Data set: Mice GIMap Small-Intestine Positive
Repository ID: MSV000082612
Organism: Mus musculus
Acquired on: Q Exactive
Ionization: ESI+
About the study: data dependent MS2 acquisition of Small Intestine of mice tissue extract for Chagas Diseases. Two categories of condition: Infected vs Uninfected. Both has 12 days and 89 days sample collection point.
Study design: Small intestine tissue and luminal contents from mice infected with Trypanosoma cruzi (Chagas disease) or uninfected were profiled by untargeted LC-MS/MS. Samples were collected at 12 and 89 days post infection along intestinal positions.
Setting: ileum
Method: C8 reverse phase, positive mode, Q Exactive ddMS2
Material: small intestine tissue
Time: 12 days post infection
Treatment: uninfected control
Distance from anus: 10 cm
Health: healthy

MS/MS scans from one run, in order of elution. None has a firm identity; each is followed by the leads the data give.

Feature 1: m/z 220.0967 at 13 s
70.065 18 C4H8N+ (loss of C8H6O3)
72.081 29 C4H10N+ (loss of C8H4O3)
84.044 12 C4H6NO+ (loss of C8H8O2)
90.055 28 C3H8NO2+ (loss of C9H6O)
91.054 50 C7H7+ (loss of C5H7NO3)
105.070 51 C8H9+ (loss of C4H5NO3)
107.049 29 C7H7O+ (loss of C5H7NO2)
117.070 24 C9H9+ (loss of C3H5NO3)
120.081 40 C8H10N+ (loss of C4H4O3)
121.065 47 C8H9O+ (loss of C4H5NO2)
136.076 11 C8H10NO+ (loss of C4H4O2)
146.060 11 C9H8NO+ (loss of C3H6O2)
147.969 11
174.055 10 C10H8NO2+ (loss of C2H6O)
174.091 11 C11H12NO+ (loss of CH2O2)
174.128 100
188.034 23
202.107 12
ID: Composition C12H14NO3+; not identified further. Confidence 0.95.

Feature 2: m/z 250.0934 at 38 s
56.965 11
70.065 13 C4H8N+ (loss of C6H4N4O3)
72.081 11
84.044 7 C4H6NO+ (loss of C6H6N4O2)
84.081 10
86.096 6
114.066 4 C4H8N3O+ (loss of C6H4N2O2)
136.062 100 C5H6N5+ (loss of C5H6O3)
204.033 4
222.044 15
250.093 23 C10H12N5O3+ precursor
ID: Best ion formula, uncertain: C10H12N5O3+. Confidence 0.73.
Structure candidates for C10H11N5O3 [M+H]+, most likely first: Nc1ncnc2c1ncn2C1OC(CO)C2OC21: 0.11; Nc1ncnc2c1ncn2C1OC(CO)=CC1O: 0.11; Nc1ncnc2c1ncn2C1C=C(O)C(CO)O1 (in silico): 0.06; something else: 0.72

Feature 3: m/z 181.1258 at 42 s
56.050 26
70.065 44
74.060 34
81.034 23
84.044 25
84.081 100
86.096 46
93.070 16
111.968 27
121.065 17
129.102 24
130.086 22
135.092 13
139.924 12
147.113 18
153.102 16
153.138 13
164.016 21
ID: No confident match or formula.

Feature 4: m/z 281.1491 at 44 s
55.055 14 C4H7+
56.050 4 C3H6N+
69.070 6 C5H9+
70.065 10 C4H8N+
72.081 100 C4H10N+
74.060 4 C3H8NO+
84.044 8 C4H6NO+ (loss of C10H15NO3)
84.081 20 C5H10N+ (loss of C9H11NO4)
86.096 13 C5H12N+ (loss of C9H9NO4)
91.054 5 C7H7+ (loss of C7H14N2O4)
110.071 5
120.081 33 C8H10N+ (loss of C6H11NO4)
129.102 7 C6H13N2O+ (loss of C8H8O3)
136.076 20 C8H10NO+ (loss of C6H11NO3)
165.055 5 C9H9O3+ (loss of C5H12N2O)
182.081 11 C9H12NO3+ (loss of C5H9NO)
281.149 11 C14H21N2O4+ precursor
ID: [M+H]+ of C14H20N2O4; a weak lead is Val-Tyr, CC(C)C(N)C(=O)NC(Cc1ccc(O)cc1)C(=O)O or something close to it. Confidence 0.54.
Structure candidates for C14H20N2O4 [M+H]+, most likely first: Val-Tyr, CC(C)C(N)C(=O)NC(Cc1ccc(O)cc1)C(=O)O: 0.54; something else: 0.46

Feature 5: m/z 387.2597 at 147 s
69.070 6 C5H9+
70.065 16 C4H8N+
72.081 20 C4H10N+
84.081 7 C5H10N+
86.096 100 C5H12N+
115.087 8 C5H11N2O+
129.102 4 C6H13N2O+
132.102 14 C6H14NO2+
143.081 5 C6H11N2O2+
157.133 18 C8H17N2O+
178.015 4
185.128 23 C9H17N2O2+
203.027 6
203.139 24 C9H19N2O3+ (loss of C9H16N2O2)
204.031 14
256.165 11 C12H22N3O3+ (loss of C6H13NO2)
274.176 5 C12H24N3O4+ (loss of C6H11NO)
345.927 5
ID: C18H35N4O5+; most likely C18H34N4O5 as [M+H]+. No structure assigned. Confidence 0.90.
Structure candidates for C18H34N4O5 [M+H]+, most likely first: CCC(C)C(N)C(=O)NC(C)C(=O)NC(C)C(=O)NC(C(=O)O)C(C)CC: 0.09; CCC(C)C(NC(=O)C(NC(=O)C(C)NC(=O)C(C)N)C(C)CC)C(=O)O: 0.06; CCC(C)C(NC(=O)C(C)NC(=O)C(C)NC(=O)C(N)CC(C)C)C(=O)O (in silico): 0.03; something else: 0.82

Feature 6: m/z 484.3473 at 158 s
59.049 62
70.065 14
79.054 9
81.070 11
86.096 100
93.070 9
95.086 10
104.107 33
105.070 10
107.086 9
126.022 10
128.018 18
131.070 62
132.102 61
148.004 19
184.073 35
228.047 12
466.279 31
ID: Small ions: 132.102 C6H14NO2+, 131.070 C6H11O3+, 107.086 C8H11+, 105.070 C8H9+, 104.107 C5H14NO+, 95.086 C7H11+, 93.070 C7H9+, 86.096 C5H12N+, 81.070 C6H9+, 79.054 C6H7+, 70.065 C4H8N+, 59.049 C3H7O+. Commonly read as 104.107 (choline), though other structures fit. Ranked ion formulas (unconfirmed): C23H50NO9+ 0.35.

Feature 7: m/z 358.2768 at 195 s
55.055 15 C4H7+
57.070 8 C4H9+
58.995 11 C2H3S+
60.045 11 C2H6NO+
67.054 12 C5H7+
69.070 15 C5H9+
76.021 8 C2H6NS+
81.070 15 C6H9+
83.086 12 C6H11+
87.026 13 C4H7S+
95.085 16 C7H11+
97.101 8 C7H13+
109.101 8 C8H13+
120.065 20
254.284 19 C17H36N+ (loss of C3H4O2S)
312.271 8 C19H38NS+ (loss of CH2O2)
341.251 8 C20H37O2S+ (loss of NH3)
358.277 100 C20H40NO2S+ precursor
ID: C20H40NO2S+; most likely C20H39NO2S as [M+H]+. No structure assigned. Confidence 0.91.
Structure candidates for C20H39NO2S [M+H]+, most likely first: CCCCCCCCCCCCCCCCC1NC(C(=O)O)CS1 (in silico): 0.23; something else: 0.77

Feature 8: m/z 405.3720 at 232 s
53.003 2 C3HO+
55.055 2 C4H7+
57.070 37 C4H9+
71.086 19 C5H11+
85.101 9 C6H13+
111.044 15 C6H7O2+
113.000 8
124.052 3
169.026 8
405.372 100 C27H49O2+ precursor
ID: [M+H]+ of C27H48O2; a weak lead is 5-henicosylbenzene-1,3-diol, CCCCCCCCCCCCCCCCCCCCCc1cc(O)cc(O)c1 or something close to it. Confidence 0.61.
Structure candidates for C27H48O2 [M+H]+, most likely first: 5-henicosylbenzene-1,3-diol, CCCCCCCCCCCCCCCCCCCCCc1cc(O)cc(O)c1: 0.61; 4-henicosoxyphenol, CCCCCCCCCCCCCCCCCCCCCOc1ccc(O)cc1: 0.03; something else: 0.36

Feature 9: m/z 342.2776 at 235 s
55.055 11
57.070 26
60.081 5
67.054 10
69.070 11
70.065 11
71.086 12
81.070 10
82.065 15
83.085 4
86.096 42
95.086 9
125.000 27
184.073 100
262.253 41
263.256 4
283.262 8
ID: Small ions: 95.086 C7H11+, 86.096 C5H12N+, 82.065 C5H8N+, 81.070 C6H9+, 71.086 C5H11+, 70.065 C4H8N+, 69.070 C5H9+, 67.054 C5H7+, 60.081 C3H10N+, 57.070 C4H9+, 55.055 C4H7+.

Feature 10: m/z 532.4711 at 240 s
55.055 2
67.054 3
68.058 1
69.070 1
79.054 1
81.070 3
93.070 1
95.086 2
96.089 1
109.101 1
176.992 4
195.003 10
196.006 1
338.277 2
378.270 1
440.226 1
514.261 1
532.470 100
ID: Composition C32H63NNaO3+; not identified further. This ion alone may not settle the call.

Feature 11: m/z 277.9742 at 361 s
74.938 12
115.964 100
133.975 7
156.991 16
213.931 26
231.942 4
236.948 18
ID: Likely inorganic or metal-containing ion. Confidence 0.80.

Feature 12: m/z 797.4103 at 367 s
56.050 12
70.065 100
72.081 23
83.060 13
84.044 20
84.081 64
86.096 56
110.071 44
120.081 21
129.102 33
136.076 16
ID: Small ions: 136.076 C8H10NO+, 129.102 C6H13N2O+, 120.081 C8H10N+, 110.071 C5H8N3+, 86.096 C5H12N+, 84.081 C5H10N+, 84.044 C4H6NO+, 83.060 C4H7N2+, 72.081 C4H10N+, 70.065 C4H8N+, 56.050 C3H6N+. Commonly read as 136.076 (tyrosine immonium), 120.081 (phenylalanine immonium), 110.071 (histidine immonium), though other structures fit.
